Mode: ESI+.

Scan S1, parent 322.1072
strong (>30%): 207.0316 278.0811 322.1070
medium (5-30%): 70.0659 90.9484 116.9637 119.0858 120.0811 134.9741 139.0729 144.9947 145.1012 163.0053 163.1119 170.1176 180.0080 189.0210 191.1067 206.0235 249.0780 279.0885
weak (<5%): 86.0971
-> Probably not a sample metabolite as such: iron adduct ion, FeC12H26O6+. Retention time: 7.5 min.

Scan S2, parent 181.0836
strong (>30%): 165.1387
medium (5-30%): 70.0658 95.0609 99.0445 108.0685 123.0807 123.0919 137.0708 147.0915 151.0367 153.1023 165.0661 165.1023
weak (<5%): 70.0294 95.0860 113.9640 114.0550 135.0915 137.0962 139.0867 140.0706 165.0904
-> Small ions: 137.0708 C7H9N2O+, 123.0919 C7H11N2+, 99.0445 C5H7O2+. Formula: undetermined. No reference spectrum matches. Retention time: 7.6 min.

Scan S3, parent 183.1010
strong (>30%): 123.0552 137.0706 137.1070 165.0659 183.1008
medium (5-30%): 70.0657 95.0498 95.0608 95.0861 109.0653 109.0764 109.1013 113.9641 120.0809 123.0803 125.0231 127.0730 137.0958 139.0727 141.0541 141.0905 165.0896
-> Precursor loses C2H2O to 141.0905, C3H6 to 141.0541, CH2O2 to 137.0958, C2H4O2 to 123.0803. Small ions: 125.0231 C6H5O3+, 123.0803 C8H11O+, 123.0552 C6H7N2O+, 120.0809 C8H10N+, 109.1013 C8H13+, 109.0764 C6H9N2+, 109.0653 C7H9O+, 95.0861 C7H11+, 95.0498 C6H7O+. Formula: undetermined. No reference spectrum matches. Retention time: 7.4 min.

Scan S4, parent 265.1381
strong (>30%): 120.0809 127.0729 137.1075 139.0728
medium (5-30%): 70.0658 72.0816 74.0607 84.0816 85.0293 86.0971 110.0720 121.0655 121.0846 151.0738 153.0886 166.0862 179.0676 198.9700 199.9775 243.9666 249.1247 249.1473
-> [M+H]+ of C7H12N12; best candidate, uncertain: Nc1nc(N)nc(NCNc2nc(N)nc(N)n2)n1. This scan alone may not settle the call. Retention time: 7.4 min.
Structure candidates for C7H12N12 [M+H]+, most likely first: Nc1nc(N)nc(NCNc2nc(N)nc(N)n2)n1, p=0.59; not listed, p=0.41

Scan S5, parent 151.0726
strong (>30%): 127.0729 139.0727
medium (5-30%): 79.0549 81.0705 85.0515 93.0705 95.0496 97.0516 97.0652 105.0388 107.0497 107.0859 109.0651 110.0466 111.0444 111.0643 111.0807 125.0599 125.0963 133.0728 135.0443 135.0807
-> Small ions: 111.0807 C7H11O+, 109.0651 C7H9O+, 107.0497 C7H7O+, 97.0652 C6H9O+, 95.0496 C6H7O+, 81.0705 C6H9+. Formula: undetermined. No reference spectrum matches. Retention time: 7.5 min.

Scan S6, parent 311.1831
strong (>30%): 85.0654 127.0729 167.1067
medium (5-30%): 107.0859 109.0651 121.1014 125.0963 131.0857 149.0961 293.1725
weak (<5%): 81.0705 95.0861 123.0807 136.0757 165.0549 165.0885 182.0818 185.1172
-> Small ions: 131.0857 C10H11+, 125.0963 C8H13O+, 121.1014 C9H13+, 109.0651 C7H9O+, 107.0859 C8H11+, 85.0654 C5H9O+. Tentative formulas, best first: C15H28NaO5+, score 0.12. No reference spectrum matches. Retention time: 7.4 min.

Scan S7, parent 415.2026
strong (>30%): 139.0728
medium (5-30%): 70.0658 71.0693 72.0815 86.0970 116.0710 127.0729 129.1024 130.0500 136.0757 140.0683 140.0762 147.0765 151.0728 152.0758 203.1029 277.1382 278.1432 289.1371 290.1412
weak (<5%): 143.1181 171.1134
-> Small ions: 147.0765 C5H11N2O3+, 136.0757 C8H10NO+, 130.0500 C5H8NO3+, 129.1024 C6H13N2O+, 116.0710 C5H10NO2+, 86.0970 C5H12N+. Formula: undetermined. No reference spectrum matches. Retention time: 7.5 min.

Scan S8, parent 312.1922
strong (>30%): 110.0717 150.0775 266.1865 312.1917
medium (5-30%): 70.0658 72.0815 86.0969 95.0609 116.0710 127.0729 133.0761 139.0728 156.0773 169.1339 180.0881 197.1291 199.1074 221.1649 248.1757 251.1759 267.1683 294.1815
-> Tentative composition C15H26N3O4+. The call may need more than this one scan. Retention time: 7.6 min.
Fragment ions: 312.1917: precursor; 294.1815: C15H24N3O3+; 266.1865: C14H24N3O2+; 251.1759: C14H23N2O2+; 248.1757: C14H22N3O+; 221.1649: C13H21N2O+; 199.1074: C9H15N2O3+; 197.1291: C10H17N2O2+; 169.1339: C9H17N2O+; 156.0773: C6H10N3O2+; 133.0761: C8H9N2+; 116.0710: C5H10NO2+; 110.0717: C5H8N3+; 95.0609: C5H7N2+; 86.0969: C5H12N+; 72.0815: C4H10N+; 70.0658: C4H8N+

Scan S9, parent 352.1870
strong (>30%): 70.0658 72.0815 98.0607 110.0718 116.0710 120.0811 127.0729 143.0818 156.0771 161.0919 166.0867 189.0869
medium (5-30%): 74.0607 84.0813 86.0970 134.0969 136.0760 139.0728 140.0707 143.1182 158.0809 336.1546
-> C17H26N3O5+; most likely C17H25N3O5 as [M+H]+. No structure assigned. Retention time: 7.5 min.
Fragment ions: 189.0869: C7H13N2O4+; 166.0867: C9H12NO2+; 161.0919: C6H13N2O3+; 156.0771: C6H10N3O2+; 143.1182: C7H15N2O+; 143.0818: C6H11N2O2+; 140.0707: C7H10NO2+; 136.0760: C8H10NO+; 134.0969: C9H12N+; 120.0811: C8H10N+; 116.0710: C5H10NO2+; 110.0718: C5H8N3+; 98.0607: C5H8NO+; 86.0970: C5H12N+; 84.0813: C5H10N+; 74.0607: C3H8NO+; 72.0815: C4H10N+; 70.0658: C4H8N+

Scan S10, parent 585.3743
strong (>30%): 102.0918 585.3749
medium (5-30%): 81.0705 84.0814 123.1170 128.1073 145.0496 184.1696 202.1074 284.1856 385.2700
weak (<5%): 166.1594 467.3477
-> Tentative composition C30H53N2O9+. Retention time: 7.6 min.
Structure candidates for C30H52N2O9 [M+H]+, most likely first: CC1(C)CC(OC(=O)CCC(=O)OC2CC(C)(C)N(CCOC(=O)CCC(=O)O)C(C)(C)C2)CC(C)(C)N1CCO (in silico), p=0.10; not listed, p=0.90
Fragment ions: 585.3749: precursor; 385.2700: C20H37N2O5+; 284.1856: C15H26NO4+; 202.1074: C9H16NO4+; 184.1696: C11H22NO+; 145.0496: C6H9O4+; 128.1073: C7H14NO+; 123.1170: C9H15+; 102.0918: C5H12NO+; 84.0814: C5H10N+; 81.0705: C6H9+

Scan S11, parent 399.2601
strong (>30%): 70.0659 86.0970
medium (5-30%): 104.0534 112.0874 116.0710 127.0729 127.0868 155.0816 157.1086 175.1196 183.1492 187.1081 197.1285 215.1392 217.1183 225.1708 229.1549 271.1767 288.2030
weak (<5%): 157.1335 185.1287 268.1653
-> C19H35N4O5+; most likely C19H34N4O5 as [M+H]+. No structure assigned. Retention time: 7.6 min.
Fragment ions: 271.1767: C12H23N4O3+; 268.1653: C13H22N3O3+; 229.1549: C11H21N2O3+; 225.1708: C11H21N4O+; 217.1183: C9H17N2O4+; 215.1392: C10H19N2O3+; 197.1285: C10H17N2O2+; 187.1081: C8H15N2O3+; 185.1287: C9H17N2O2+; 183.1492: C10H19N2O+; 175.1196: C6H15N4O2+; 157.1335: C8H17N2O+; 157.1086: C6H13N4O+; 155.0816: C7H11N2O2+; 127.0868: C6H11N2O+; 116.0710: C5H10NO2+; 112.0874: C5H10N3+; 86.0970: C5H12N+; 70.0659: C4H8N+

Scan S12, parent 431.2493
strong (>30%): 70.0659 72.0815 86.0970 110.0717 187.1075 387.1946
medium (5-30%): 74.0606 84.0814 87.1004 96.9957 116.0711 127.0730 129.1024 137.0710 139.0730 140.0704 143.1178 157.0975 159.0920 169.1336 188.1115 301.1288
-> C19H35N4O7+; most likely C19H34N4O7 as [M+H]+. No structure assigned. This scan alone may not settle the call. Retention time: 7.6 min.
Fragment ions: 301.1288: C14H21O7+; 187.1075: C8H15N2O3+; 169.1336: C9H17N2O+; 159.0920: C10H11N2+; 157.0975: C7H13N2O2+; 143.1178: C7H15N2O+; 140.0704: C7H10NO2+; 137.0710: C7H9N2O+; 129.1024: C6H13N2O+; 116.0711: C5H10NO2+; 110.0717: C5H8N3+; 86.0970: C5H12N+; 84.0814: C5H10N+; 74.0606: C3H8NO+; 72.0815: C4H10N+; 70.0659: C4H8N+

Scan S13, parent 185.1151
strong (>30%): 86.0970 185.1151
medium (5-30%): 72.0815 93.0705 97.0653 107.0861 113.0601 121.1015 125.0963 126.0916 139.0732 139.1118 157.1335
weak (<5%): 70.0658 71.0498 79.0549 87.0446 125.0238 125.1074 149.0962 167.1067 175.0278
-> Precursor loses C2H6O to 139.0732. Small ions: 126.0916 C7H12NO+, 113.0601 C6H9O2+. Formula: undetermined. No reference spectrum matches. Retention time: 7.6 min.

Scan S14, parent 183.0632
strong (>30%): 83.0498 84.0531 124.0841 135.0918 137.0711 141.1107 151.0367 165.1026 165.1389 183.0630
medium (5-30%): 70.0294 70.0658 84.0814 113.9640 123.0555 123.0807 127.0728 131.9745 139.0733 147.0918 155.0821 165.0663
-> Precursor loses CH4O to 151.0367, CO2 to 139.0733. Small ions: 137.0711 C7H9N2O+, 123.0555 C6H7N2O+, 83.0498 C5H7O+. Formula: undetermined. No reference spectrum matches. Retention time: 7.5 min.

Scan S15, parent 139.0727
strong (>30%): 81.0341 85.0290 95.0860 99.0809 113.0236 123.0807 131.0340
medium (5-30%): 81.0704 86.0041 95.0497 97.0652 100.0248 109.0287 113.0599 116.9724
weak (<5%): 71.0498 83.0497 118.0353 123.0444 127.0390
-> Tentative composition C4H7N6+. This scan alone may not settle the call. Much of the strong signal is not assigned to this ion. Retention time: 7.6 min.

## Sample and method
Organisms in the study include: Fungi, Bacteria, Eukaryota
Preparation in this study: Sediment extracts analysed by UHPLC coupled to Q Exactive Orbitrap mass spectrometer.
Method: UHPLC Q Exactive Orbitrap
Material: ocean sediment
Title: Ocean Sediments
Keywords: Ocean sediments, marine metabolites
Accession: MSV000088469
